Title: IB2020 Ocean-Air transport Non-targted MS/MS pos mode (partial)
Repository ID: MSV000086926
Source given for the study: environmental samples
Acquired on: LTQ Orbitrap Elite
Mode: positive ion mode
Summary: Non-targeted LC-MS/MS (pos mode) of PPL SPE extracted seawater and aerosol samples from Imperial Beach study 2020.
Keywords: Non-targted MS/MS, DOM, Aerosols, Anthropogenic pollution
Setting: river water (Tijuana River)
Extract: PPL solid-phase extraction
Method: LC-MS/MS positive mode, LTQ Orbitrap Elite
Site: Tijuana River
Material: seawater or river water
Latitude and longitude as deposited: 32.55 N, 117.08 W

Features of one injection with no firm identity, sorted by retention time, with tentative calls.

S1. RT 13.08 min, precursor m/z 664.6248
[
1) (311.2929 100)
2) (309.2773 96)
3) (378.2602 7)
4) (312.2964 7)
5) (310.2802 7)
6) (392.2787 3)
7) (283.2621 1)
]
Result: Tentative formulas, best first: C42H82NO4+ (69% of fragment height). Under C42H82NO4+: main product ions: 311.2929 C20H39O2+, 309.2773 C20H37O2+. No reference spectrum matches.

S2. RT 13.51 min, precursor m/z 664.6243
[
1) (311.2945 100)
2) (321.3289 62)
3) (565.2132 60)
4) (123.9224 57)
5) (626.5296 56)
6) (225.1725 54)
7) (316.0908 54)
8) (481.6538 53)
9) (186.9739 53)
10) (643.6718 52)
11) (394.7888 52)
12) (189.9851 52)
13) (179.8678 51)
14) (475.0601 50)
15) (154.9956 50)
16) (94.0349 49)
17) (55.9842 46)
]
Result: Best ion formula, uncertain: C42H82NO4+. This scan alone may not settle the call.

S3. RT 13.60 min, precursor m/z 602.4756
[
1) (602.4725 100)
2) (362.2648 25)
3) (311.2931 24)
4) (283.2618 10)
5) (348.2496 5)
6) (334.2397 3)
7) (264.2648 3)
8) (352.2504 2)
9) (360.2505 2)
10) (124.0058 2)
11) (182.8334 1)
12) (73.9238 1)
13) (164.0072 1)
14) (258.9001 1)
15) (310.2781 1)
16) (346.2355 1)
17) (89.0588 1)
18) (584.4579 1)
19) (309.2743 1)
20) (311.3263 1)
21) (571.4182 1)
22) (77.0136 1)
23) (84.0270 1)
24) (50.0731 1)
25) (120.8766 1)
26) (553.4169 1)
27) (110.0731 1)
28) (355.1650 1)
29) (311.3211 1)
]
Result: Best ion formula, uncertain: C35H65NNaO5+. This scan alone may not settle the call. Estimated probability 0.76.
Fragment ions: m/z 602.4725 precursor; m/z 362.2648 C20H37NNaO3+; m/z 360.2505 C20H35NNaO3+; m/z 348.2496 C19H35NNaO3+; m/z 311.2931 C20H39O2+; m/z 283.2618 C18H35O2+; m/z 264.2648 C16H35NNa+
Candidates for C35H65NO5 [M+Na]+, with the chance of each: COC(=O)CNC(=O)CC(CCCCCCCCCCCC(C)C)OC(=O)CCC=CCCCCCCCC(C)C, p=0.31; none of these, p=0.69

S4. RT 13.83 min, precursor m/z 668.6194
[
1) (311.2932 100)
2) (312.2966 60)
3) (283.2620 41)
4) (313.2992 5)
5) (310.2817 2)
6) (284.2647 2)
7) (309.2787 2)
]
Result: Best ion formula, uncertain: C41H82NO5+.
Fragment ions: m/z 311.2932 C20H39O2+; m/z 283.2620 C18H35O2+

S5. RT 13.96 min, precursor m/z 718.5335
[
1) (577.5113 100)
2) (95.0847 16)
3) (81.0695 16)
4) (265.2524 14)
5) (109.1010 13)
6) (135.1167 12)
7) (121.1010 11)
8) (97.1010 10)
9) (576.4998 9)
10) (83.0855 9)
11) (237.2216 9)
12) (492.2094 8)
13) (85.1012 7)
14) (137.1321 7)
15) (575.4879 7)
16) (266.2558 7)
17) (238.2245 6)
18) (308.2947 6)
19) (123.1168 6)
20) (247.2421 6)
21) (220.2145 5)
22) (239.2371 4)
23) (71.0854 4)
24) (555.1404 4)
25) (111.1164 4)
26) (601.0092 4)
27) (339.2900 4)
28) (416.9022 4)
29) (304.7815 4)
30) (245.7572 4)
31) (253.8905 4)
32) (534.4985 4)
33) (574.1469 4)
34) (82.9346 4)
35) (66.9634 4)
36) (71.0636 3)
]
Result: Mass differences fit C2H8NO4P to 577.5113. By mass alone: 137.1321 C10H17+, 135.1167 C10H15+, 123.1168 C9H15+, 121.1010 C9H13+, 109.1010 C8H13+, 97.1010 C7H13+, 95.0847 C7H11+, 85.1012 C6H13+, 83.0855 C6H11+, 81.0695 C6H9+. Formula: undetermined. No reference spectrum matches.

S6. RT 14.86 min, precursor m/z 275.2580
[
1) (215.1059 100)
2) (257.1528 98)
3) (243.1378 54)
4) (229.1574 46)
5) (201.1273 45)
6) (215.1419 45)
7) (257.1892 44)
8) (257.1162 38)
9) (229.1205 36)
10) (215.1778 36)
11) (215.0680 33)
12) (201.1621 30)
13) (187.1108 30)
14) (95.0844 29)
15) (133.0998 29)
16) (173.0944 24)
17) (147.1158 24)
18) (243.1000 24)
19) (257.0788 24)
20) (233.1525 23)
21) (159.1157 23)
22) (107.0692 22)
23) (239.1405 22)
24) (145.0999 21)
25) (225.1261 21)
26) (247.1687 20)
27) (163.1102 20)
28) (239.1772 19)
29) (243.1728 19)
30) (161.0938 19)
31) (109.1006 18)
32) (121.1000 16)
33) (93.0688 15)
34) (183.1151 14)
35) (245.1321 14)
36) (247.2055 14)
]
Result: By mass alone: 107.0692 C4H11O3+. Formula: undetermined. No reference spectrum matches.

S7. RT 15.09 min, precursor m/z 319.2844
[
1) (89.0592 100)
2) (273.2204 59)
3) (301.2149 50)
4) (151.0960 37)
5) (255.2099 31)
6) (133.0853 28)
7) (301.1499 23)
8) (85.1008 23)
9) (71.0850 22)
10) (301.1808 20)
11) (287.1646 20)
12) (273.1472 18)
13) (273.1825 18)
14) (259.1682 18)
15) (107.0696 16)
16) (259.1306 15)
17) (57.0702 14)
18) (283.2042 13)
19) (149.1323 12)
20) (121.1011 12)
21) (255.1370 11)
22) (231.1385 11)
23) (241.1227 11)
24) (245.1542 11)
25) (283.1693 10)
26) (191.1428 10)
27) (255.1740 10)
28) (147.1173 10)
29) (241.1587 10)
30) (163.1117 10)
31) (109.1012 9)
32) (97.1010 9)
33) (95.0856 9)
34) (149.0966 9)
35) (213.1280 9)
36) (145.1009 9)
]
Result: [M+H]+ of C18H38O4; probably Triethylene Glycol Monododecyl Ether, CCCCCCCCCCCCOCCOCCOCCO or a near isomer.

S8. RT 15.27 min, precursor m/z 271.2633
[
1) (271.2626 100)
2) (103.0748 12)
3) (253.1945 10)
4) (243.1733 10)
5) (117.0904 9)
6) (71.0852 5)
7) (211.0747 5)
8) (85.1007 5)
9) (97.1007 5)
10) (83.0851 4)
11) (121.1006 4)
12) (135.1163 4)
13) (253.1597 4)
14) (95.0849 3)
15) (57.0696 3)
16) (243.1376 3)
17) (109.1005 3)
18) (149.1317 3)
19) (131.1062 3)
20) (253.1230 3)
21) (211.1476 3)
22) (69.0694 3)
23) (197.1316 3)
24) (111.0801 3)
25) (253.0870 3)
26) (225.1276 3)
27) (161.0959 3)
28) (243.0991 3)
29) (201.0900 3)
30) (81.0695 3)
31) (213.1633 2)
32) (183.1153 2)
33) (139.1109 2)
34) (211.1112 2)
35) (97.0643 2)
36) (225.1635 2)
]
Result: Likely formula C17H34O2 ([M+H]+, ion C17H35O2+). Estimated probability 0.98.
Fragment ions: m/z 271.2626 precursor; m/z 149.1317 C11H17+; m/z 139.1109 C9H15O+; m/z 135.1163 C10H15+; m/z 131.1062 C7H15O2+; m/z 121.1006 C9H13+; m/z 117.0904 C6H13O2+; m/z 111.0801 C7H11O+; m/z 109.1005 C8H13+; m/z 103.0748 C5H11O2+; m/z 97.1007 C7H13+; m/z 97.0643 C6H9O+; m/z 95.0849 C7H11+; m/z 85.1007 C6H13+; m/z 83.0851 C6H11+; m/z 81.0695 C6H9+; m/z 71.0852 C5H11+; m/z 69.0694 C5H9+; m/z 57.0696 C4H9+
Candidates for C17H34O2 [M+H]+, with the chance of each: Methyl hexadecanoate, CCCCCCCCCCCCCCCC(=O)OC, p=0.13; none of these, p=0.87

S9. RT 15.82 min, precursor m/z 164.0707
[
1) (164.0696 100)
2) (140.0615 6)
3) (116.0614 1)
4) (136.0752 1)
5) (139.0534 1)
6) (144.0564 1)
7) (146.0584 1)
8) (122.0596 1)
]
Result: Best ion formula, uncertain: C9H10NO2+.

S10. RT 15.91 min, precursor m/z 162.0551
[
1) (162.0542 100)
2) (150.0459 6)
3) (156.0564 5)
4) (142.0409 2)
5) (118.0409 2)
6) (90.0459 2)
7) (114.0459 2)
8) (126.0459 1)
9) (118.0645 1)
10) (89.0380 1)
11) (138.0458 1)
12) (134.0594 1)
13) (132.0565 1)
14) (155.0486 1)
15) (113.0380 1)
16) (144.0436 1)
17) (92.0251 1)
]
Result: Composition C9H8NO2+; not identified further.

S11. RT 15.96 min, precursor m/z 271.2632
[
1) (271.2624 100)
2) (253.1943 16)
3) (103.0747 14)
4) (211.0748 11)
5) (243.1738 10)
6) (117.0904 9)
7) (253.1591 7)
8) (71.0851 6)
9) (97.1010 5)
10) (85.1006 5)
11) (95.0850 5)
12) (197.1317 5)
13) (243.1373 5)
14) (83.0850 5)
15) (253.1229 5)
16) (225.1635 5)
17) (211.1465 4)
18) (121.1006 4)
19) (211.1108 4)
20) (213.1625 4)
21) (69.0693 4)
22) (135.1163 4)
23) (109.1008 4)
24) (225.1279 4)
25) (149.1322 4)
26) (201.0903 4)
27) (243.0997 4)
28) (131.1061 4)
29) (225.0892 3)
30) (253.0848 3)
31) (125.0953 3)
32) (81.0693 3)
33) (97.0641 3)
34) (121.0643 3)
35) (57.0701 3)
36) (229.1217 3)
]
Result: Composition C17H35O2+; not identified further. This scan alone may not settle the call.
